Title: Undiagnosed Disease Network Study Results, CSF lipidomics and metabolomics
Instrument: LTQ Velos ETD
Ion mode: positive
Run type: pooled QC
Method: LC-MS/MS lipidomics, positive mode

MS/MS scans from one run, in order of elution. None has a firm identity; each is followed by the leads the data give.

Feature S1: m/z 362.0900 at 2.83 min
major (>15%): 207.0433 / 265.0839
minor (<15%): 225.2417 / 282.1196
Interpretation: Composition C12H21NNaO8S+; not identified further. A better scan would help confirm this.

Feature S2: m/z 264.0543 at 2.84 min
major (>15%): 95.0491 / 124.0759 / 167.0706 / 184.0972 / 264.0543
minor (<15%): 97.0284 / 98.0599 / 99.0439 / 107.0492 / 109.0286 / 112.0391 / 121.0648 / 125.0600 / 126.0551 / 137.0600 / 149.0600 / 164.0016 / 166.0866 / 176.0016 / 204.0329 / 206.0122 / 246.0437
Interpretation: Best ion formula, uncertain: C9H14NO6S+. A better scan would help confirm this. (p = 0.73).
Peaks:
  95.0491: C6H7O+ loss of C3H7NO5S
  97.0284: C5H5O2+ loss of C4H9NO4S
  98.0599: C5H8NO+ loss of C4H6O5S
  99.0439: C5H7O2+ loss of C4H7NO4S
  107.0492: C7H7O+ loss of C2H7NO5S
  109.0286: C6H5O2+ loss of C3H9NO4S
  112.0391: C5H6NO2+ loss of C4H8O4S
  121.0648: C8H9O+ loss of CH5NO5S
  124.0759: C7H10NO+ loss of C2H4O5S
  125.0600: C7H9O2+ loss of C2H5NO4S
  126.0551: C6H8NO2+ loss of C3H6O4S
  137.0600: C8H9O2+ loss of CH5NO4S
  164.0016: C4H6NO4S+ loss of C5H8O2
  166.0866: C9H12NO2+ loss of H2O4S
  167.0706: C9H11O3+ loss of H3NO3S
  176.0016: C5H6NO4S+ loss of C4H8O2
  184.0972: C9H14NO3+ loss of SO3
  204.0329: C7H10NO4S+ loss of C2H4O2
  206.0122: C6H8NO5S+ loss of C3H6O
  246.0437: C9H12NO5S+ loss of H2O
  264.0543: C9H14NO6S+ precursor

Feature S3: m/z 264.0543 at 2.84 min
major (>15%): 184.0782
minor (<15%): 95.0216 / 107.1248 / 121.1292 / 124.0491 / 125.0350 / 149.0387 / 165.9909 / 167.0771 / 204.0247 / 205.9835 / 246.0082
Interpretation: Best ion formula, uncertain: C9H14NO6S+. A better scan would help confirm this.

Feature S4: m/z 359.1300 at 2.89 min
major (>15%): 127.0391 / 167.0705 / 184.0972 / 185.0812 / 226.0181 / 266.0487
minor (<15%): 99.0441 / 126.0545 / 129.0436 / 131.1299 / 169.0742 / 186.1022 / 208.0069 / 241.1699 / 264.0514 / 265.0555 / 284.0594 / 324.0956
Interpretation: Best ion formula, uncertain: C12H25N2O8S+. The selected precursor is its M+2 isotope peak. (p = 0.74)

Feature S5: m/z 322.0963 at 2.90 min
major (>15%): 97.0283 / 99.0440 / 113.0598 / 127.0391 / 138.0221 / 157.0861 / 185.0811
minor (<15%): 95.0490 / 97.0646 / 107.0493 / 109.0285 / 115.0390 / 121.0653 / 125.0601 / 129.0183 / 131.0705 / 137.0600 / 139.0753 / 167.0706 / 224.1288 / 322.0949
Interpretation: Ranked ion formulas (unconfirmed): C12H20NO7S+ (score 0.61, explains 100%). If C12H20NO7S+: main product ions: 185.0811 C9H13O4+, 167.0706 C9H11O3+, 157.0861 C8H13O3+, 138.0221 C3H8NO3S+, 131.0705 C6H11O3+, 127.0391 C6H7O3+, 125.0601 C7H9O2+, 115.0390 C5H7O3+, 113.0598 C6H9O2+, 109.0285 C6H5O2+, 107.0493 C7H7O+, 99.0440 C5H7O2+, 97.0646 C6H9O+, 97.0283 C5H5O2+, 95.0490 C6H7O+. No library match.

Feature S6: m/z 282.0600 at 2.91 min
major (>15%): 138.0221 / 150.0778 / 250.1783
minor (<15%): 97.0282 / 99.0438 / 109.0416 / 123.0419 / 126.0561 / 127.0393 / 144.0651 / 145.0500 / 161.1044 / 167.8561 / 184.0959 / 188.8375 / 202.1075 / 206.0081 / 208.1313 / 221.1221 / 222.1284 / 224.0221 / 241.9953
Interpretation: Small ions: 145.0500 C6H9O4+, 144.0651 C6H10NO3+, 127.0393 C6H7O3+. Formula: undetermined. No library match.

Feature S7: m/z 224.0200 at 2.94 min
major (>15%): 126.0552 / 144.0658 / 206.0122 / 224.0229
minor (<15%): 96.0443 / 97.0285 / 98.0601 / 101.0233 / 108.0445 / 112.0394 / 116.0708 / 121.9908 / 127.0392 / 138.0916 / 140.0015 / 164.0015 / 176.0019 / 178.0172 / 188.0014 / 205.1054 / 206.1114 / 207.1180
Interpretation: C6H10NO6S+; most likely C6H9NO6S as [M+H]+. No structure assigned. (p = 0.74).
Peaks:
  98.0601: C5H8NO+ loss of CH2O5S
  108.0445: C6H6NO+ loss of H4O5S
  121.9908: C2H4NO3S+ loss of C4H6O3
  126.0552: C6H8NO2+ loss of H2O4S
  127.0392: C6H7O3+ loss of H3NO3S
  144.0658: C6H10NO3+ loss of SO3
  164.0015: C4H6NO4S+ loss of C2H4O2
  178.0172: C5H8NO4S+ loss of CH2O2
  206.0122: C6H8NO5S+ loss of H2O
  224.0229: C6H10NO6S+ precursor

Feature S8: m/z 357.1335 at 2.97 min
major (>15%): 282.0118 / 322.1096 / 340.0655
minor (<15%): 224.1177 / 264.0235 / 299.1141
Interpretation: Composition C12H25N2O8S+; not identified further. A better scan would help confirm this. Much of the strong signal is not assigned to this ion.

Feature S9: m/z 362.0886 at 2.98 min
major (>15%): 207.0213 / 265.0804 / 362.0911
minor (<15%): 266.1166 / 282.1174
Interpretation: [M+Na]+ of C12H21NO8S; probably topiramate, CC1(C)OC2COC3(COS(N)(=O)=O)OC(C)(C)OC3C2O1 or a near isomer. Likely class: Dioxolopyrans. A better scan would help confirm this. (p = 0.87).
Structure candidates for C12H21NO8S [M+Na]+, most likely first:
  topiramate, CC1(C)OC2COC3(COS(N)(=O)=O)OC(C)(C)OC3C2O1 (0.87)
  none of these (0.13)

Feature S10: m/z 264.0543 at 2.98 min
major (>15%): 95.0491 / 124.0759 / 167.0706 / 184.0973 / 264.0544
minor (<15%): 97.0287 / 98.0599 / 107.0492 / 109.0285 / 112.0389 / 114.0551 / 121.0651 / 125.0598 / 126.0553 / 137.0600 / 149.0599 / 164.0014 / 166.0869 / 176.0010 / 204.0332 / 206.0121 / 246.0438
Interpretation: Best ion formula, uncertain: C9H14NO6S+. A better scan would help confirm this. (p = 0.72).
Peaks:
  95.0491: C6H7O+ loss of C3H7NO5S
  97.0287: C5H5O2+ loss of C4H9NO4S
  98.0599: C5H8NO+ loss of C4H6O5S
  107.0492: C7H7O+ loss of C2H7NO5S
  109.0285: C6H5O2+ loss of C3H9NO4S
  112.0389: C5H6NO2+ loss of C4H8O4S
  114.0551: C5H8NO2+ loss of C4H6O4S
  121.0651: C8H9O+ loss of CH5NO5S
  124.0759: C7H10NO+ loss of C2H4O5S
  125.0598: C7H9O2+ loss of C2H5NO4S
  126.0553: C6H8NO2+ loss of C3H6O4S
  137.0600: C8H9O2+ loss of CH5NO4S
  164.0014: C4H6NO4S+ loss of C5H8O2
  166.0869: C9H12NO2+ loss of H2O4S
  167.0706: C9H11O3+ loss of H3NO3S
  176.0010: C5H6NO4S+ loss of C4H8O2
  184.0973: C9H14NO3+ loss of SO3
  204.0332: C7H10NO4S+ loss of C2H4O2
  206.0121: C6H8NO5S+ loss of C3H6O
  246.0438: C9H12NO5S+ loss of H2O
  264.0544: C9H14NO6S+ precursor

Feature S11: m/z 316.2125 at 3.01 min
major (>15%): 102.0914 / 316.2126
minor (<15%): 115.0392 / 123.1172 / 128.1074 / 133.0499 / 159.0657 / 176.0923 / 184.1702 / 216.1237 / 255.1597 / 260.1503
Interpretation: Tentatively COC(=O)CCC(=O)OCCN1C(C)(C)CC(O)CC1(C)C (C16H29NO5, [M+H]+). Likely class: Fatty Acyls. (p = 0.61).
Structure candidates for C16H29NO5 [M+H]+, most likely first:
  COC(=O)CCC(=O)OCCN1C(C)(C)CC(O)CC1(C)C (0.61)
  C=C(CC(=O)OC)OOCCN1C(C)(C)CC(O)CC1(C)C (0.07)
  COC(=O)CCC(=O)OCCN1C(C)(C)CCC(O)C1(C)C (0.05)
  none of these (0.27)
Peaks:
  102.0914: C5H12NO+
  123.1172: C9H15+ loss of C7H15NO5
  128.1074: C7H14NO+ loss of C9H16O4
  176.0923: C7H14NO4+ loss of C9H16O
  184.1702: C11H22NO+ loss of C5H8O4
  216.1237: C10H18NO4+ loss of C6H12O
  316.2126: C16H30NO5+ precursor

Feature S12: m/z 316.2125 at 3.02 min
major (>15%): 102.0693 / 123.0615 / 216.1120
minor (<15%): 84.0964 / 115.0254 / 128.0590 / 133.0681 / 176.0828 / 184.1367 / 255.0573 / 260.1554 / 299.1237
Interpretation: Composition C16H30NO5+; not identified further. A better scan would help confirm this. Much of the strong signal is not assigned to this ion.

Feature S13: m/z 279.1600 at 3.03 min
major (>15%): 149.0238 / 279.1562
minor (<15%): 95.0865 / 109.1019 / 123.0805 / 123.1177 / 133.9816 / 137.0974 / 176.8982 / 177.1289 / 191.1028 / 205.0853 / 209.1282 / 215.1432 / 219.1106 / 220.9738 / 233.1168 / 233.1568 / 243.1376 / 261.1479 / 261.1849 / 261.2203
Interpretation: Ranked ion formulas (unconfirmed): C16H23O4+ (score 0.87, explains 50%). Top candidate: [M+H]+ of C16H22O4. If C16H23O4+: fragment formulas: 261.1479 C16H21O3+, 149.0238 C8H5O3+, 123.0805 C8H11O+. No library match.

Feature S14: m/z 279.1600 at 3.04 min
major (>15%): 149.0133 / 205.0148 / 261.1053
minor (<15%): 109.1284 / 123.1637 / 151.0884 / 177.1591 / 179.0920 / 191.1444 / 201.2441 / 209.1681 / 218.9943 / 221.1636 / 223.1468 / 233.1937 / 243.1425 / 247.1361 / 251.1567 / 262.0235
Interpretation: Composition C16H23O4+; not identified further. A better scan would help confirm this. Much of the strong signal is not assigned to this ion.

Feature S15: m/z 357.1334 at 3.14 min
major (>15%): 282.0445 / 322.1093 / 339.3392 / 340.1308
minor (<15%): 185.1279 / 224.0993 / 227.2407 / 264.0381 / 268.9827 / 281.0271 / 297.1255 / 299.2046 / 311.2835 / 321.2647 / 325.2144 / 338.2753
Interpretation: Composition C12H25N2O8S+; not identified further. A better scan would help confirm this. Much of the strong signal is not assigned to this ion.
